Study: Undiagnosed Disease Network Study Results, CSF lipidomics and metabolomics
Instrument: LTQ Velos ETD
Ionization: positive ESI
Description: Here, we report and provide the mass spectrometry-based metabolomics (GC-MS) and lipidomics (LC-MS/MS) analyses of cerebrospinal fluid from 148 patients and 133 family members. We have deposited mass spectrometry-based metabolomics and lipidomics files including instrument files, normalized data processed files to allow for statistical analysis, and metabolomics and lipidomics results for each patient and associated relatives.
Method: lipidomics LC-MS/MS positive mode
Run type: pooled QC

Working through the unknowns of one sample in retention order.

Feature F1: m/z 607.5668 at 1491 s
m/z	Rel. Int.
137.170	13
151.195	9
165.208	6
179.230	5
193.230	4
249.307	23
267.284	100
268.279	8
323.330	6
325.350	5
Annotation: Ion formula C39H75O4+; adduct and structure open. This scan alone may not settle the call.

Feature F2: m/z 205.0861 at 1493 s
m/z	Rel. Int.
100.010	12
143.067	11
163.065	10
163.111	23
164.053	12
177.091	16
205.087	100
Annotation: Ion formula probably C12H13O3+. This scan alone may not settle the call.

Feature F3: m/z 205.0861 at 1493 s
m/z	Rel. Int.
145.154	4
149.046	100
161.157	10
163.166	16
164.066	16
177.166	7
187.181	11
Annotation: Likely siloxane background ion. Estimated probability 0.95.

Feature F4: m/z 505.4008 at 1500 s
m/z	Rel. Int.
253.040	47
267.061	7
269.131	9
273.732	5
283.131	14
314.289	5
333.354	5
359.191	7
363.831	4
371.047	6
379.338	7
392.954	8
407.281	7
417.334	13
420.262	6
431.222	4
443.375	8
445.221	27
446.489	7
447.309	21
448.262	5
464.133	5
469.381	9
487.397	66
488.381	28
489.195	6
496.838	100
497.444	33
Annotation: Ion formula probably C30H53N2O4+.

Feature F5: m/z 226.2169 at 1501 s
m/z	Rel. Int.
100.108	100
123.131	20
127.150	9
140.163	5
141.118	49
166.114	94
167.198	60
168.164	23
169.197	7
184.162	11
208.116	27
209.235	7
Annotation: Ion formula probably C14H28NO+. This scan alone may not settle the call. Much of the strong signal is not assigned to this ion.

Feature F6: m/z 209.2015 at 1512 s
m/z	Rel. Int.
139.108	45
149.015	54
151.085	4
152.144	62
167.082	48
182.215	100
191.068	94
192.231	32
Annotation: Ion formula C13H25N2+; adduct and structure open. This scan alone may not settle the call.

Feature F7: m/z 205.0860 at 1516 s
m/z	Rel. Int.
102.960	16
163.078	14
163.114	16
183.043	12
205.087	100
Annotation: Ion formula probably C12H13O3+. This scan alone may not settle the call.

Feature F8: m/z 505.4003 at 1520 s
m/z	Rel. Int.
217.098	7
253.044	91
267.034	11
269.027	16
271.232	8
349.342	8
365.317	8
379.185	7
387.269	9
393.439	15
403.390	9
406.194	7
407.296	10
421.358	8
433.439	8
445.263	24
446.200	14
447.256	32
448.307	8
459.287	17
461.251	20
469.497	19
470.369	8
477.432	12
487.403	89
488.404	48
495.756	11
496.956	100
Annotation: Ion formula probably C30H53N2O4+. This scan alone may not settle the call.

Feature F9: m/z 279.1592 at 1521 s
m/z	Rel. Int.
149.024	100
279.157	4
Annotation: C16H23O4+; most likely C16H22O4 as [M+H]+. No structure assigned. Class: Benzene and substituted derivatives. Estimated probability 0.84.
Structure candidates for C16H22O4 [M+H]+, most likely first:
- Dibutyl phthalate, CCCCOC(=O)c1ccccc1C(=O)OCCCC (0.30)
- Octyl hydrogen phthalate, CCCCCCCCOC(=O)c1ccccc1C(=O)O (0.06)
- Diisobutyl phthalate, CC(C)COC(=O)c1ccccc1C(=O)OCC(C)C (0.06)
- other (0.58)
Fragment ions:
- m/z 279.157 C16H23O4+ (precursor)
- m/z 149.024 C8H5O3+

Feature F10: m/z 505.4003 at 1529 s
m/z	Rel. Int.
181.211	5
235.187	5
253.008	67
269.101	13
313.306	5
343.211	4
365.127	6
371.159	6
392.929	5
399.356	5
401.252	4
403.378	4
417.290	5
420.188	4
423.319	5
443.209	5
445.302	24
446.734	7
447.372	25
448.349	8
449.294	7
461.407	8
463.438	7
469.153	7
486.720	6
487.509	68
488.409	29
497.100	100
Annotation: Ion formula probably C30H53N2O4+. This scan alone may not settle the call.

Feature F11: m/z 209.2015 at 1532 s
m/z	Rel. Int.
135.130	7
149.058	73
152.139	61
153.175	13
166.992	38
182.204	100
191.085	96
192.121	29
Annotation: Ion formula C13H25N2+; adduct and structure open. This scan alone may not settle the call.

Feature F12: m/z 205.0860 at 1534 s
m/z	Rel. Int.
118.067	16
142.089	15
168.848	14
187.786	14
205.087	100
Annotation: Ion formula probably C12H13O3+. This scan alone may not settle the call.

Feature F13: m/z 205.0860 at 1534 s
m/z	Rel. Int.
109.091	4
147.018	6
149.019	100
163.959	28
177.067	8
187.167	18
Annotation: Ion formula probably C12H13O3+. This scan alone may not settle the call. Much of the strong signal is not assigned to this ion.

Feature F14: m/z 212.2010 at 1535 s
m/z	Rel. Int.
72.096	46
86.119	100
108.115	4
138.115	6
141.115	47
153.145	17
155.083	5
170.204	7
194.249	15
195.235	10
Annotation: Ion formula probably C13H26NO+. Much of the strong signal is not assigned to this ion.

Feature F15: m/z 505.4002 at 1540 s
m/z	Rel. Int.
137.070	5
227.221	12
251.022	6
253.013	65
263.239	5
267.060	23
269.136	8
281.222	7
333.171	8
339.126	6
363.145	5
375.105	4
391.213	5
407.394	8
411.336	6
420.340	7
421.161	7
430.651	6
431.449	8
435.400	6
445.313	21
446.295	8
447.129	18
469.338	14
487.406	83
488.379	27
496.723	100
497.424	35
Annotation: Ion formula probably C30H53N2O4+. This scan alone may not settle the call. Much of the strong signal is not assigned to this ion.

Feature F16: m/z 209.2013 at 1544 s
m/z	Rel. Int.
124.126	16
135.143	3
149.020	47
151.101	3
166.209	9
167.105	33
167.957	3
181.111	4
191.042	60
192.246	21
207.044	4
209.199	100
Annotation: Ion formula C13H25N2+; adduct and structure open. This scan alone may not settle the call.

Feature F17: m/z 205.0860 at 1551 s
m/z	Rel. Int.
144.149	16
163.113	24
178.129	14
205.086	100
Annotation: Ion formula probably C12H13O3+.

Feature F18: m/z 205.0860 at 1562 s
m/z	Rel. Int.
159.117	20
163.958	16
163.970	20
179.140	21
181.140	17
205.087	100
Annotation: Ion formula probably C12H13O3+. This scan alone may not settle the call.

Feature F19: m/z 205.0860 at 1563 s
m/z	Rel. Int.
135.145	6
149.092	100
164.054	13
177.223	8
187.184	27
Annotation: Ion formula probably C12H13O3+. This scan alone may not settle the call. Much of the strong signal is not assigned to this ion.
